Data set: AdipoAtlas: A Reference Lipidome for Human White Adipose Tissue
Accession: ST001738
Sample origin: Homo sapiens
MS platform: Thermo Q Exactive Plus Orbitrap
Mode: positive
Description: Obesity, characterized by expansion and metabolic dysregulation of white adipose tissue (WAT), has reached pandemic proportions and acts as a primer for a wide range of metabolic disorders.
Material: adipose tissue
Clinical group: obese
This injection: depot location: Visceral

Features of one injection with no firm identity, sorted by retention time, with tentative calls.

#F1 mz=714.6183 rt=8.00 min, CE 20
57.035 / 23 "C3H5O+"; 59.050 / 95 "C3H7O+"; 87.045 / 19 "C4H7O2+"; 99.081 / 14 "C6H11O+"; 101.060 / 27 "C5H9O2+"; 115.076 / 29 "C6H11O2+"; 117.091 / 62 "C6H13O2+"; 175.134 / 36; 185.080 / 16; 233.175 / 27; 313.276 / 17; 427.308 / 18; 440.382 / 17; 441.320 / 75; 441.377 / 12; 455.336 / 21; 522.117 / 14; 551.505 / 100; 677.087 / 13
Annotation: Tentative composition C47H81NNaO2+. This ion alone may not settle the call.

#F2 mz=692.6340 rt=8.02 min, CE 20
57.034 / 19 "C3H5O+"; 57.071 / 13 "C4H9+"; 59.050 / 72 "C3H7O+"; 73.029 / 39 "C3H5O2+"; 74.061 / 17; 74.097 / 70; 76.948 / 19; 83.086 / 14 "C6H11+"; 87.045 / 23 "C4H7O2+"; 89.060 / 19; 100.113 / 100; 115.076 / 16 "C6H11O2+"; 117.091 / 39 "C6H13O2+"; 133.086 / 23; 175.133 / 24; 184.074 / 27; 201.919 / 10; 205.107 / 16; 233.174 / 23; 277.217 / 12 "C18H29O2+"; 325.927 / 8; 335.366 / 9 "C24H47+"; 407.298 / 9; 473.797 / 9; 551.502 / 9; 553.535 / 8 "C39H69O+"; 577.518 / 14
Annotation: Tentative composition C47H82NO2+.

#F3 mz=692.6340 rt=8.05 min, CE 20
57.034 / 16 "C3H5O+"; 57.071 / 13 "C4H9+"; 59.050 / 86 "C3H7O+"; 73.029 / 34 "C3H5O2+"; 74.061 / 38; 74.097 / 100; 76.944 / 11; 76.948 / 18; 77.877 / 9; 87.045 / 19 "C4H7O2+"; 89.060 / 27; 100.113 / 77; 101.096 / 9 "C6H13O+"; 115.076 / 10 "C6H11O2+"; 117.091 / 42 "C6H13O2+"; 133.086 / 17; 175.133 / 20; 184.074 / 28 "C12H10NO+"; 205.108 / 12; 233.174 / 12; 277.216 / 15 "C18H29O2+"; 577.517 / 12
Annotation: Tentative composition C47H82NO2+.

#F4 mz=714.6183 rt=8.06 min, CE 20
56.989 / 5; 57.034 / 12 "C3H5O+"; 59.050 / 47 "C3H7O+"; 71.061 / 100; 71.065 / 14; 101.060 / 12 "C5H9O2+"; 117.091 / 28 "C6H13O2+"; 151.004 / 6; 175.133 / 17; 185.081 / 12; 233.176 / 8; 268.271 / 6; 408.370 / 7; 441.322 / 32; 469.353 / 8; 551.504 / 55; 666.880 / 6; 689.208 / 6
Annotation: Tentative composition C47H81NNaO2+. This ion alone may not settle the call.

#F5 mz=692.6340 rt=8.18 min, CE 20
57.034 / 21 "C3H5O+"; 57.071 / 12 "C4H9+"; 59.050 / 100 "C3H7O+"; 60.991 / 11; 73.029 / 41 "C3H5O2+"; 74.097 / 32; 87.044 / 20 "C4H7O2+"; 89.060 / 19; 108.086 / 12; 117.091 / 55 "C6H13O2+"; 133.086 / 26; 157.122 / 12 "C9H17O2+"; 175.132 / 24; 177.113 / 15; 179.873 / 10; 184.073 / 22; 233.176 / 19; 277.214 / 13 "C18H29O2+"; 389.249 / 13
Annotation: Tentative composition C47H82NO2+.

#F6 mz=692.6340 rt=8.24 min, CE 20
57.034 / 18 "C3H5O+"; 59.050 / 100 "C3H7O+"; 73.029 / 35 "C3H5O2+"; 74.097 / 11; 87.045 / 24 "C4H7O2+"; 89.060 / 20; 90.004 / 9; 99.081 / 10 "C6H11O+"; 108.085 / 11; 115.076 / 19 "C6H11O2+"; 117.091 / 55 "C6H13O2+"; 133.086 / 20; 175.133 / 30; 177.112 / 14; 184.074 / 28; 189.798 / 9; 233.175 / 23; 256.804 / 9; 258.177 / 10; 275.828 / 10; 283.264 / 11 "C18H35O2+"; 552.961 / 10
Annotation: Tentative composition C47H82NO2+.

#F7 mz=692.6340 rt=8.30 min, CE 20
50.042 / 13; 57.034 / 17 "C3H5O+"; 59.050 / 100 "C3H7O+"; 63.984 / 12; 73.029 / 53 "C3H5O2+"; 87.045 / 38 "C4H7O2+"; 89.060 / 32; 115.076 / 26 "C6H11O2+"; 117.091 / 66 "C6H13O2+"; 131.070 / 15; 133.086 / 58; 175.133 / 37; 177.112 / 20; 184.073 / 21; 205.108 / 18; 233.174 / 21; 352.206 / 15; 356.977 / 14
Annotation: Tentative composition C47H82NO2+.
Chance of each structure for C47H78O2 [M+NH4]+: CCCCCC=CCC=CCC=CCCCCC(=O)OC1CCC2(C)C(=CCC3C2CCC2(C)C(C(C)CCC(CC)C(C)C)CCC32)C1: 6%; CCCCCC=CCC=CCC=CCC=CCCCC(=O)OC1CCC2(C)C(CCC3C2CCC2(C)C(C(C)CCCC(C)C)CCC32)C1: 5%; other: 89%

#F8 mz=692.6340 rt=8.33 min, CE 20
55.078 / 10; 57.034 / 20 "C3H5O+"; 58.082 / 9; 59.050 / 100 "C3H7O+"; 73.029 / 50 "C3H5O2+"; 87.045 / 19 "C4H7O2+"; 89.060 / 23; 99.080 / 11 "C6H11O+"; 115.076 / 14 "C6H11O2+"; 117.091 / 40 "C6H13O2+"; 133.086 / 20; 175.133 / 32; 177.113 / 21; 184.073 / 15; 233.174 / 17
Annotation: Tentative composition C47H82NO2+.
Chance of each structure for C47H78O2 [M+NH4]+: CCCCCC=CCC=CCC=CCCCCC(=O)OC1CCC2(C)C(=CCC3C2CCC2(C)C(C(C)CCC(CC)C(C)C)CCC32)C1: 6%; CCCCCC=CCC=CCC=CCC=CCCCC(=O)OC1CCC2(C)C(CCC3C2CCC2(C)C(C(C)CCCC(C)C)CCC32)C1: 5%; other: 89%

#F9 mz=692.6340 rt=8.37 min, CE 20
57.034 / 28 "C3H5O+"; 59.050 / 100 "C3H7O+"; 63.889 / 13; 73.029 / 68 "C3H5O2+"; 87.045 / 25 "C4H7O2+"; 89.061 / 35; 99.081 / 13 "C6H11O+"; 102.055 / 13; 111.116 / 14 "C8H15+"; 115.076 / 33 "C6H11O2+"; 117.091 / 78 "C6H13O2+"; 133.086 / 48; 175.133 / 44; 177.112 / 17; 184.074 / 19; 233.175 / 23; 277.216 / 20 "C18H29O2+"; 291.217 / 16; 346.987 / 15
Annotation: Tentative composition C47H82NO2+.
Chance of each structure for C47H78O2 [M+NH4]+: CCCCCC=CCC=CCC=CCCCCC(=O)OC1CCC2(C)C(=CCC3C2CCC2(C)C(C(C)CCC(CC)C(C)C)CCC32)C1: 6%; CCCCCC=CCC=CCC=CCC=CCCCC(=O)OC1CCC2(C)C(CCC3C2CCC2(C)C(C(C)CCCC(C)C)CCC32)C1: 5%; other: 89%

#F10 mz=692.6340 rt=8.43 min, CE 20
59.050 / 100 "C3H7O+"; 69.902 / 9; 73.029 / 36 "C3H5O2+"; 87.045 / 27 "C4H7O2+"; 89.060 / 26; 108.085 / 14; 115.076 / 23 "C6H11O2+"; 117.091 / 54 "C6H13O2+"; 133.086 / 24; 142.058 / 9; 165.091 / 10 "C10H13O2+"; 175.133 / 25; 177.112 / 17; 184.073 / 22; 233.175 / 18; 277.216 / 26 "C18H29O2+"; 328.952 / 11
Annotation: Tentative composition C47H82NO2+.
Chance of each structure for C47H78O2 [M+NH4]+: CCCCCC=CCC=CCC=CCCCCC(=O)OC1CCC2(C)C(=CCC3C2CCC2(C)C(C(C)CCC(CC)C(C)C)CCC32)C1: 6%; CCCCCC=CCC=CCC=CCC=CCCCC(=O)OC1CCC2(C)C(CCC3C2CCC2(C)C(C(C)CCCC(C)C)CCC32)C1: 5%; other: 89%

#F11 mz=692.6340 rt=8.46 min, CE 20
57.034 / 13 "C3H5O+"; 59.050 / 100 "C3H7O+"; 70.008 / 12; 73.029 / 58 "C3H5O2+"; 87.045 / 33 "C4H7O2+"; 89.060 / 34; 101.096 / 20 "C6H13O+"; 115.076 / 22 "C6H11O2+"; 117.091 / 67 "C6H13O2+"; 133.086 / 30; 168.107 / 13; 175.133 / 50; 184.074 / 23; 205.108 / 16; 233.174 / 25; 277.217 / 20 "C18H29O2+"; 297.345 / 14; 327.663 / 14; 551.497 / 17; 647.178 / 14
Annotation: Tentative composition C47H82NO2+.
Chance of each structure for C47H78O2 [M+NH4]+: CCCCCC=CCC=CCC=CCCCCC(=O)OC1CCC2(C)C(=CCC3C2CCC2(C)C(C(C)CCC(CC)C(C)C)CCC32)C1: 6%; CCCCCC=CCC=CCC=CCC=CCCCC(=O)OC1CCC2(C)C(CCC3C2CCC2(C)C(C(C)CCCC(C)C)CCC32)C1: 5%; other: 89%

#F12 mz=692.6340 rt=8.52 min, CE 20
59.050 / 100 "C3H7O+"; 73.029 / 34 "C3H5O2+"; 87.045 / 14 "C4H7O2+"; 89.060 / 16; 99.081 / 12 "C6H11O+"; 108.086 / 13; 115.076 / 12 "C6H11O2+"; 117.091 / 54 "C6H13O2+"; 133.086 / 25; 175.133 / 34; 184.073 / 21; 233.174 / 22; 277.216 / 21 "C18H29O2+"; 285.352 / 10; 362.357 / 11; 515.944 / 12
Annotation: Tentative composition C47H82NO2+.
Chance of each structure for C47H78O2 [M+NH4]+: CCCCCC=CCC=CCC=CCCCCC(=O)OC1CCC2(C)C(=CCC3C2CCC2(C)C(C(C)CCC(CC)C(C)C)CCC32)C1: 6%; CCCCCC=CCC=CCC=CCC=CCCCC(=O)OC1CCC2(C)C(CCC3C2CCC2(C)C(C(C)CCCC(C)C)CCC32)C1: 5%; other: 89%

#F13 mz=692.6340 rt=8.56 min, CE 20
57.034 / 27 "C3H5O+"; 59.050 / 100 "C3H7O+"; 70.003 / 12; 70.878 / 13; 73.029 / 49 "C3H5O2+"; 87.045 / 47 "C4H7O2+"; 89.060 / 19; 97.087 / 13; 99.081 / 14 "C6H11O+"; 115.012 / 12; 115.075 / 14 "C6H11O2+"; 117.091 / 76 "C6H13O2+"; 133.086 / 30; 175.133 / 37; 184.073 / 26; 233.175 / 41; 285.890 / 18; 415.246 / 14
Annotation: Tentative composition C47H82NO2+.
Chance of each structure for C47H78O2 [M+NH4]+: CCCCCC=CCC=CCC=CCCCCC(=O)OC1CCC2(C)C(=CCC3C2CCC2(C)C(C(C)CCC(CC)C(C)C)CCC32)C1: 6%; CCCCCC=CCC=CCC=CCC=CCCCC(=O)OC1CCC2(C)C(CCC3C2CCC2(C)C(C(C)CCCC(C)C)CCC32)C1: 5%; other: 89%

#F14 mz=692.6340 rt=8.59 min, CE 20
57.034 / 14 "C3H5O+"; 59.050 / 100 "C3H7O+"; 67.037 / 9; 73.029 / 35 "C3H5O2+"; 73.066 / 11 "C4H9O+"; 87.045 / 34 "C4H7O2+"; 89.060 / 19; 99.081 / 12 "C6H11O+"; 115.076 / 25 "C6H11O2+"; 117.091 / 42 "C6H13O2+"; 120.934 / 10; 133.086 / 27; 175.133 / 26; 177.112 / 19; 184.074 / 21; 189.186 / 11 "C11H25O2+"; 205.106 / 11; 277.214 / 14 "C18H29O2+"; 291.217 / 12; 337.200 / 10; 368.914 / 10; 626.141 / 10; 653.957 / 10
Annotation: Tentative composition C47H82NO2+.
Chance of each structure for C47H78O2 [M+NH4]+: CCCCCC=CCC=CCC=CCCCCC(=O)OC1CCC2(C)C(=CCC3C2CCC2(C)C(C(C)CCC(CC)C(C)C)CCC32)C1: 6%; CCCCCC=CCC=CCC=CCC=CCCCC(=O)OC1CCC2(C)C(CCC3C2CCC2(C)C(C(C)CCCC(C)C)CCC32)C1: 5%; other: 89%

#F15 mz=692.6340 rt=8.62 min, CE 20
57.034 / 14 "C3H5O+"; 59.050 / 100 "C3H7O+"; 73.029 / 41 "C3H5O2+"; 87.045 / 20 "C4H7O2+"; 89.060 / 29; 115.076 / 17 "C6H11O2+"; 115.927 / 11; 117.091 / 53 "C6H13O2+"; 131.071 / 13; 133.086 / 33; 175.133 / 30; 177.112 / 14; 184.073 / 14; 205.108 / 15; 233.174 / 24; 277.216 / 21 "C18H29O2+"; 486.070 / 11; 509.482 / 11
Annotation: Tentative composition C47H82NO2+.
Chance of each structure for C47H78O2 [M+NH4]+: CCCCCC=CCC=CCC=CCCCCC(=O)OC1CCC2(C)C(=CCC3C2CCC2(C)C(C(C)CCC(CC)C(C)C)CCC32)C1: 6%; CCCCCC=CCC=CCC=CCC=CCCCC(=O)OC1CCC2(C)C(CCC3C2CCC2(C)C(C(C)CCCC(C)C)CCC32)C1: 5%; other: 89%

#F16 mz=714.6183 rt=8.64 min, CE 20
50.070 / 9; 57.035 / 10 "C3H5O+"; 59.050 / 64 "C3H7O+"; 71.060 / 100; 71.064 / 49; 71.067 / 19; 79.934 / 7; 101.060 / 15 "C5H9O2+"; 115.076 / 16 "C6H11O2+"; 117.091 / 39 "C6H13O2+"; 137.856 / 8; 152.911 / 9; 157.122 / 11 "C9H17O2+"; 175.133 / 22; 185.081 / 9; 233.175 / 18; 313.273 / 9; 441.324 / 30; 491.410 / 18; 524.482 / 11; 551.500 / 42; 565.525 / 11; 626.887 / 8; 703.447 / 8
Annotation: Tentative composition C47H81NNaO2+. This ion alone may not settle the call.

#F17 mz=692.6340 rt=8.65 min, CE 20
57.034 / 12 "C3H5O+"; 59.050 / 100 "C3H7O+"; 73.029 / 36 "C3H5O2+"; 87.045 / 28 "C4H7O2+"; 89.060 / 28; 101.097 / 10 "C6H13O+"; 115.076 / 16 "C6H11O2+"; 117.091 / 52 "C6H13O2+"; 123.941 / 15; 133.086 / 25; 137.108 / 12; 142.993 / 9; 175.098 / 12; 175.133 / 33; 177.112 / 18; 190.951 / 10; 205.107 / 19; 211.784 / 10; 233.174 / 14; 277.216 / 18 "C18H29O2+"; 330.973 / 11; 362.868 / 11; 562.839 / 12; 577.516 / 12
Annotation: Tentative composition C47H82NO2+.
Chance of each structure for C47H78O2 [M+NH4]+: CCCCCC=CCC=CCC=CCCCCC(=O)OC1CCC2(C)C(=CCC3C2CCC2(C)C(C(C)CCC(CC)C(C)C)CCC32)C1: 6%; CCCCCC=CCC=CCC=CCC=CCCCC(=O)OC1CCC2(C)C(CCC3C2CCC2(C)C(C(C)CCCC(C)C)CCC32)C1: 5%; other: 89%

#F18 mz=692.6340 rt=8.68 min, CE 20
57.034 / 13 "C3H5O+"; 57.071 / 13 "C4H9+"; 59.050 / 100 "C3H7O+"; 73.029 / 55 "C3H5O2+"; 87.045 / 38 "C4H7O2+"; 87.883 / 11; 89.060 / 31; 108.086 / 14; 115.076 / 22 "C6H11O2+"; 117.091 / 61 "C6H13O2+"; 123.941 / 21; 133.086 / 36; 175.132 / 27; 177.113 / 19; 184.074 / 12; 233.175 / 30; 236.925 / 11; 433.009 / 12; 520.287 / 13
Annotation: Tentative composition C47H82NO2+.

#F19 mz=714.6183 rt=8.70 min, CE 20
57.034 / 32 "C3H5O+"; 59.050 / 100 "C3H7O+"; 65.945 / 12; 101.060 / 34 "C5H9O2+"; 115.076 / 21 "C6H11O2+"; 117.091 / 78 "C6H13O2+"; 133.027 / 14; 175.133 / 38; 178.155 / 13 "C10H21NNa+"; 185.080 / 15; 233.175 / 27; 283.262 / 20 "C18H35O2+"; 337.174 / 14; 440.339 / 19; 441.319 / 69; 443.889 / 14; 491.408 / 22; 551.502 / 59; 565.516 / 19
Annotation: Tentative composition C47H81NNaO2+. This ion alone may not settle the call.
